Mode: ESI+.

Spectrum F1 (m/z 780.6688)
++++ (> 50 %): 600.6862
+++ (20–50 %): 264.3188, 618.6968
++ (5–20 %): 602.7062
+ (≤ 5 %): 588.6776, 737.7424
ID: Composition C47H90NO7+; not identified further. This scan alone may not settle the call. Some main peaks are unassigned, so the spectrum may be mixed. Elutes at 1443 s.

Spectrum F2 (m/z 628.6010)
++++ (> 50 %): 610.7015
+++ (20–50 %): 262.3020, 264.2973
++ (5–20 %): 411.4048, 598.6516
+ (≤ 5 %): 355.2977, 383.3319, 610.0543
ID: Composition C42H78NO2+; not identified further. This scan alone may not settle the call. Some main peaks are unassigned, so the spectrum may be mixed. Elutes at 1422 s.

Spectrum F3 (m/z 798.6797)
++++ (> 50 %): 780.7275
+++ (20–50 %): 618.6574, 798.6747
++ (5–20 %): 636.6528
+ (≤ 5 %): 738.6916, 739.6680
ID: Composition C47H92NO8+; not identified further. This scan alone may not settle the call. Some main peaks are unassigned, so the spectrum may be mixed. Elutes at 1444 s.

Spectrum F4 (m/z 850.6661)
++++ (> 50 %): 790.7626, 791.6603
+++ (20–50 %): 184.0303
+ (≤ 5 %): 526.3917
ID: Tentative composition C50H93NO7P+. This scan alone may not settle the call. Elutes at 1433 s.

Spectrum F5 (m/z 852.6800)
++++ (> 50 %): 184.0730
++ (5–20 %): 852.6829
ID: Probably PC O-42:4, C50H94NO7P, as [M+H]+. This scan alone may not settle the call. Elutes at 1450 s.
Peak assignments: 852.6829: precursor; 184.0730: C5H15NO4P+

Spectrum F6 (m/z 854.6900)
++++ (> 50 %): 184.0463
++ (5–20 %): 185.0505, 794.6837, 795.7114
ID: Tentative composition C50H95NO7P+. The selected precursor is its M+2 isotope peak. Elutes at 1441 s.

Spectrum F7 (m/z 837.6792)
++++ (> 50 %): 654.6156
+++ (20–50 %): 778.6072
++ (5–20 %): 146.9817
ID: Probably SM 42:1;O2, C47H95N2O6P, as [M+Na]+. Elutes at 1464 s.
Peak assignments: 778.6072: C44H86NNaO6P+ (C3H9N lost); 146.9817: C2H5NaO4P+

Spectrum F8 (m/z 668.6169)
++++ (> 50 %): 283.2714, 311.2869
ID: Tentative composition C41H82NO5+. Some main peaks are unassigned, so the spectrum may be mixed. Elutes at 1430 s.

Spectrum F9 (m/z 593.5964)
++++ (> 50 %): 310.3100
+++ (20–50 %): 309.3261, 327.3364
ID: Likely CCCCCCCCCCCCCCCCCC(=O)NCCNC(=O)CCCCCCCCCCCCCCCCC or a close isomer (C38H76N2O2, [M+H]+). Class: Fatty Acyls. Elutes at 1439 s.
Candidates for C38H76N2O2 [M+H]+, with the chance of each: CCCCCCCCCCCCCCCCCC(=O)NCCNC(=O)CCCCCCCCCCCCCCCCC: 0.75; not listed: 0.25
Peak assignments: 327.3364: C20H43N2O+; 310.3100: C20H40NO+; 309.3261: C20H41N2+

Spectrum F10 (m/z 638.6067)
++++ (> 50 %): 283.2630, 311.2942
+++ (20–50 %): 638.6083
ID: Tentative composition C40H80NO4+. Elutes at 1434 s.
Peak assignments: 638.6083: precursor; 311.2942: C20H39O2+; 283.2630: C18H35O2+

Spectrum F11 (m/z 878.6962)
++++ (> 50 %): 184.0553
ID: Tentative composition C52H97NO7P+. This scan alone may not settle the call. Some main peaks are unassigned, so the spectrum may be mixed. Elutes at 1433 s.

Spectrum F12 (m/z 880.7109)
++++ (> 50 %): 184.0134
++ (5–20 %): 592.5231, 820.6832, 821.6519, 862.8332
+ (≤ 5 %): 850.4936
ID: Tentative composition C52H99NO7P+. This scan alone may not settle the call. Elutes at 1460 s.

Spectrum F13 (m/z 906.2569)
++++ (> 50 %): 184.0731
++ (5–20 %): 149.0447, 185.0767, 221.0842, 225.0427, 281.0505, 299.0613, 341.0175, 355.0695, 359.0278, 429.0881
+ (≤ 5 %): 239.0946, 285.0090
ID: Likely siloxane background ion. Elutes at 1453 s.

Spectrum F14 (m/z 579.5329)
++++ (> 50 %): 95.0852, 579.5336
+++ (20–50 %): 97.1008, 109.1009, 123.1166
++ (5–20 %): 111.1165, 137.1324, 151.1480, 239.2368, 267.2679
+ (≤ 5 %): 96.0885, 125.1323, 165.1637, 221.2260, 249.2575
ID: Tentative composition C37H71O4+. Elutes at 1453 s.
Peak assignments: 579.5336: precursor; 267.2679: C18H35O+; 249.2575: C18H33+; 239.2368: C16H31O+; 221.2260: C16H29+; 165.1637: C12H21+; 151.1480: C11H19+; 137.1324: C10H17+; 125.1323: C9H17+; 123.1166: C9H15+; 111.1165: C8H15+; 109.1009: C8H13+; 97.1008: C7H13+; 95.0852: C7H11+

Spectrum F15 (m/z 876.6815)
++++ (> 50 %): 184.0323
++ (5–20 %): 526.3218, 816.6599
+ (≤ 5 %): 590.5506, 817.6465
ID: Tentative composition C52H95NO7P+. This scan alone may not settle the call. Elutes at 1427 s.

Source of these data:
Species: Homo sapiens
Acquired on: LTQ Velos ETD
Material: blood plasma
Method: LC-MS/MS lipidomics, positive mode
Data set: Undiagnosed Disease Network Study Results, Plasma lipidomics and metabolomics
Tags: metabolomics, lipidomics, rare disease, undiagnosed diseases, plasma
